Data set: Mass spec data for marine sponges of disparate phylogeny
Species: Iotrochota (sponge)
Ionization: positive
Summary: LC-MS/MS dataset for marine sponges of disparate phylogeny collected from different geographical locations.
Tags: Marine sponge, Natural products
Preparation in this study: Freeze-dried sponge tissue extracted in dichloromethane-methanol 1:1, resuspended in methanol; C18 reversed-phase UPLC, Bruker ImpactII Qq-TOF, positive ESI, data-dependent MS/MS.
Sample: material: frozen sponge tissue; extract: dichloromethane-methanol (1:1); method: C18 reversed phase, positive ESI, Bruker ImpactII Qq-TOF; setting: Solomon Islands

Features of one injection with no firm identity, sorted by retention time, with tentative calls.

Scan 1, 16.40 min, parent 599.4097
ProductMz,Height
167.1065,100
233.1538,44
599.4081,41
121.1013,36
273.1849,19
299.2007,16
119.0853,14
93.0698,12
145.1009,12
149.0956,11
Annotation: Ranked ion formulas (unconfirmed): C40H55O4+ (89% of fragment height). Top candidate: [M+H]+ of C40H54O4. Assuming C40H55O4+: main product ions: 299.2007 C20H27O2+, 273.1849 C18H25O2+, 233.1538 C15H21O2+, 167.1065 C10H15O2+, 149.0956 C10H13O+, 145.1009 C11H13+, 121.1013 C9H13+, 119.0853 C9H11+, 93.0698 C7H9+.

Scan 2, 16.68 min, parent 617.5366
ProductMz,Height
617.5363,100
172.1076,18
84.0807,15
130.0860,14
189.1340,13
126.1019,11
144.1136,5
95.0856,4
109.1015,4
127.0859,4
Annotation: Ranked ion formulas (unconfirmed): C37H69N4O3+ (100% of fragment height). Fragments with one fitting formula: 126.1019 C6H12N3+, 109.1015 C8H13+, 95.0856 C7H11+, 84.0807 C5H10N+.

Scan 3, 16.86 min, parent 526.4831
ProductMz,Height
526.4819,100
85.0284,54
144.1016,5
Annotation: Ion formula C32H64NO4+; adduct and structure open. Class: Fatty Acyls. (p = 0.99).
Assigned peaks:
526.4819: precursor
144.1016: C7H14NO2+
85.0284: C4H5O2+
